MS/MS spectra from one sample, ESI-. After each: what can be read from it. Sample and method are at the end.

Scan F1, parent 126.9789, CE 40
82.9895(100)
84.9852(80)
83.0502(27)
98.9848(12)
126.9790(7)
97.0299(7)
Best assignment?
Mass differences fit CO2 to 82.9895. The spectrum may be mixed. It comes off at 7.7 min.

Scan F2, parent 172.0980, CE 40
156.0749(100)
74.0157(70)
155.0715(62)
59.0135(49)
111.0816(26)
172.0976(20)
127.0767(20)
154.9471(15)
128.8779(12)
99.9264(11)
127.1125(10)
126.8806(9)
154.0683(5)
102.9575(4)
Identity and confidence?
Mass differences fit NH3 to 155.0715, CH3NO to 127.0767. It comes off at 7.7 min.

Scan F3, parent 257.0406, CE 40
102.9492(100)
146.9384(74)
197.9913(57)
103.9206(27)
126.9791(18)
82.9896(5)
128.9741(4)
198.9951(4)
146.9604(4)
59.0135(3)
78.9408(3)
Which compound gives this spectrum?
Likely inorganic or metal-containing ion. It comes off at 7.8 min.

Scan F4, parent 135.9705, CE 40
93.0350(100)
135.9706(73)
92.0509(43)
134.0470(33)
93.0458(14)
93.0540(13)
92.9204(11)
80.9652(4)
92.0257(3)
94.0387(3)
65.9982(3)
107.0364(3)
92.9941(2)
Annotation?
Likely formula C2H3NO4S ([M-H]-, ion C2H2NO4S-). It comes off at 7.5 min.

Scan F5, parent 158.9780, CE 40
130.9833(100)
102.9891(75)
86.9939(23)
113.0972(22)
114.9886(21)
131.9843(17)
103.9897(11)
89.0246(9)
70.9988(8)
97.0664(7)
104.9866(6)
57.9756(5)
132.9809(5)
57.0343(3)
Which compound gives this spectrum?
Mass differences fit CO to 130.9833, CO2 to 114.9886. It comes off at 7.8 min.

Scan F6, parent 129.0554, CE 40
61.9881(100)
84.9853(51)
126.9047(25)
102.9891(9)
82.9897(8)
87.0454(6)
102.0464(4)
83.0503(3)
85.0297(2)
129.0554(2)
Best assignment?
Ion formula C6H9O3-; adduct and structure open. Some main peaks are unassigned, so the spectrum may be mixed. The spectrum may be mixed. It comes off at 7.8 min.

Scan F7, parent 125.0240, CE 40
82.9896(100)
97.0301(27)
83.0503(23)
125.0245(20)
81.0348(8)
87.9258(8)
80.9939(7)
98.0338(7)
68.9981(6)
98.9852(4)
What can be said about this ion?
Mass differences fit CO to 97.0301. It comes off at 7.8 min.

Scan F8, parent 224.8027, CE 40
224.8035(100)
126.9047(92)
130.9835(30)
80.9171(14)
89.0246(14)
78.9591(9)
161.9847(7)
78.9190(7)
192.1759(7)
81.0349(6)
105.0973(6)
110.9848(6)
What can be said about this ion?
Likely inorganic or metal-containing ion. It comes off at 7.6 min.

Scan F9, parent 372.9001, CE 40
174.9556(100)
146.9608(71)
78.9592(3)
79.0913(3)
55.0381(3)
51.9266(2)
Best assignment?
Likely inorganic or metal-containing ion. It comes off at 7.8 min.

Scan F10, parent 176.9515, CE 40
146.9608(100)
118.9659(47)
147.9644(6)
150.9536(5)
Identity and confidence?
Likely inorganic or metal-containing ion. The spectrum may be mixed. It comes off at 7.6 min.

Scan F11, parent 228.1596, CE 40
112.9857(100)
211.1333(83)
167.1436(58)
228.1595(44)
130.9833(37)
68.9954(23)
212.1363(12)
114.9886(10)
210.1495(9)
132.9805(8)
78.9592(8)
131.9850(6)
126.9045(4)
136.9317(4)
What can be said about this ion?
Likely formula C12H23NO3 ([M-H]-, ion C12H22NO3-). It comes off at 7.6 min.

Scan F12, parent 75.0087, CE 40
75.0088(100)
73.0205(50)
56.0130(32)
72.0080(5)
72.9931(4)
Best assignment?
Ion formula probably C2H3O3-. It comes off at 7.6 min.

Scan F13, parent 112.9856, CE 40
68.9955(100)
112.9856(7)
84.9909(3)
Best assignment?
Likely Trifluoroacetic acid, O=C(O)C(F)(F)F (C2HF3O2, [M-H]-). This scan alone may not settle the call. It comes off at 7.7 min.
Peaks: 112.9856 = precursor | 68.9955 = CF3-
Ranked candidates for C2HF3O2 [M-H]-: Trifluoroacetic acid, O=C(O)C(F)(F)F, p=77% | none of these, p=23%

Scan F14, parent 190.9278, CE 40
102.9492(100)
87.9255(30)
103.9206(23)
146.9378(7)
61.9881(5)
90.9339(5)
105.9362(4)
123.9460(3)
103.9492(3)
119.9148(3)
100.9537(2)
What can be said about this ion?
Likely inorganic or metal-containing ion. It comes off at 7.7 min.

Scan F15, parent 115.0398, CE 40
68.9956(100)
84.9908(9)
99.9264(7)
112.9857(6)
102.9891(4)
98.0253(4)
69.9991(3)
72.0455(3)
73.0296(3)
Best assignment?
Ion formula probably C5H7O3-. Another ion of the same compound would help confirm this. Some main peaks are unassigned, so the spectrum may be mixed. The spectrum may be mixed. It comes off at 7.6 min.

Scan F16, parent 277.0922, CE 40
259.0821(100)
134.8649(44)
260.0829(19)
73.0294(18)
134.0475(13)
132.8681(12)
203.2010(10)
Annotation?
Mass differences fit H2O to 259.0821. It comes off at 7.8 min.

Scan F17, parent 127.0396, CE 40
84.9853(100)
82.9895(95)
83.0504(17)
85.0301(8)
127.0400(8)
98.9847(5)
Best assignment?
Ion formula probably C6H7O3-. The spectrum may be mixed. It comes off at 7.6 min.

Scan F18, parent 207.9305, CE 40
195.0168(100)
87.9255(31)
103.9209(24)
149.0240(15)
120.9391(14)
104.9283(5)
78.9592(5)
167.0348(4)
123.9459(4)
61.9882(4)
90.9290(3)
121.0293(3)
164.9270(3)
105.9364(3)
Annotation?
Likely inorganic or metal-containing ion. It comes off at 7.7 min.

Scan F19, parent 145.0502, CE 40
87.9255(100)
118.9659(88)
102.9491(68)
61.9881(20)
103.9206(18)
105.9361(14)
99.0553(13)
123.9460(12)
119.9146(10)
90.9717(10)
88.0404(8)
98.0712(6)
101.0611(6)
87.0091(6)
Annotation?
Ion formula C6H9O4-; adduct and structure open. Some main peaks are unassigned, so the spectrum may be mixed. The spectrum may be mixed. It comes off at 7.6 min.

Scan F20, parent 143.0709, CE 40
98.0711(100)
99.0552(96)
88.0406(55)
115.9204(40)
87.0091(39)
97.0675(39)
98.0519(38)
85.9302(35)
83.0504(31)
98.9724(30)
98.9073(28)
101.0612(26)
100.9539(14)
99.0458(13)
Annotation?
Ion formula C7H11O3-; adduct and structure open. Some main peaks are unassigned, so the spectrum may be mixed. The spectrum may be mixed. It comes off at 7.8 min.

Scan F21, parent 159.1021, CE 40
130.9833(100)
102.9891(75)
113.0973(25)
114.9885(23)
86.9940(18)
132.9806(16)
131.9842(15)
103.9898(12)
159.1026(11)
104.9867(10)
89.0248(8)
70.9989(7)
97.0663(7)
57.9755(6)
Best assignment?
Ion formula probably C8H15O3-. Some main peaks are unassigned, so the spectrum may be mixed. The spectrum may be mixed. It comes off at 7.8 min.

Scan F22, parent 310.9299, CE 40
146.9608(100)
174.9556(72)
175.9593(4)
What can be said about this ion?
Likely inorganic or metal-containing ion. It comes off at 7.7 min.

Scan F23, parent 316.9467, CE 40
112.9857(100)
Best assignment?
Likely inorganic or metal-containing ion. This scan alone may not settle the call. It comes off at 7.7 min.

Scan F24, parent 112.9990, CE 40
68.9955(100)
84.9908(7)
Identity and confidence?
Ion formula probably C3HN2O3-. This scan alone may not settle the call. Some main peaks are unassigned, so the spectrum may be mixed. The spectrum may be mixed. It comes off at 7.8 min.

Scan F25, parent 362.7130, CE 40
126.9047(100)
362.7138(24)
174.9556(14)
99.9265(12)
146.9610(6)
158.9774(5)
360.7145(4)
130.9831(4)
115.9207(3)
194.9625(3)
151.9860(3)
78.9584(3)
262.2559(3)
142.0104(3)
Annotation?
Likely inorganic or metal-containing ion. It comes off at 7.7 min.

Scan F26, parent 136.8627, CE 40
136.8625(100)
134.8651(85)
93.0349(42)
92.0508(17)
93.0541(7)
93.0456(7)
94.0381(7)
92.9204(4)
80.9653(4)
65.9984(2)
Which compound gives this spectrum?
Unknown. It comes off at 7.7 min.

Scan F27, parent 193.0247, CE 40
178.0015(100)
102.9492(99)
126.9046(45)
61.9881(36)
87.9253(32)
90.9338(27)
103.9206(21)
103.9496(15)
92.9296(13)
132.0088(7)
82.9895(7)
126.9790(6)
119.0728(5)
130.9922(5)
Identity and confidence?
Ion formula probably C8H5N2O4-. Some main peaks are unassigned, so the spectrum may be mixed. It comes off at 7.7 min.

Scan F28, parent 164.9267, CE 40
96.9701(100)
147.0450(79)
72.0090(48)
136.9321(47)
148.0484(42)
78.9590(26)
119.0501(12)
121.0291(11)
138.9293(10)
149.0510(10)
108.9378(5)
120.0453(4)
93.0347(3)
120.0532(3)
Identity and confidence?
Mass differences fit CO to 136.9321. The spectrum may be mixed. It comes off at 7.8 min.

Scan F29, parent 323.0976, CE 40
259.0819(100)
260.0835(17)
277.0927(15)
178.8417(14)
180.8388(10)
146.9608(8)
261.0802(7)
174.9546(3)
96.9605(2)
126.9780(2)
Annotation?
Mass differences fit CH2O2 to 277.0927, CH2O2 + H2O to 259.0819. Candidate ion formulas, none certain: C12H19O10- 0.52. Assuming C12H19O10-: assigned ions: 277.0927 C11H17O8-, 259.0819 C11H15O7-. It comes off at 7.7 min.

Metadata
Organism or sample type: Caenorhabditis elegans
Run details: method: negative mode; fraction: 4-4.5 min; treatment: heat shock; fractionation: fraction 4-4.5 min
Dataset: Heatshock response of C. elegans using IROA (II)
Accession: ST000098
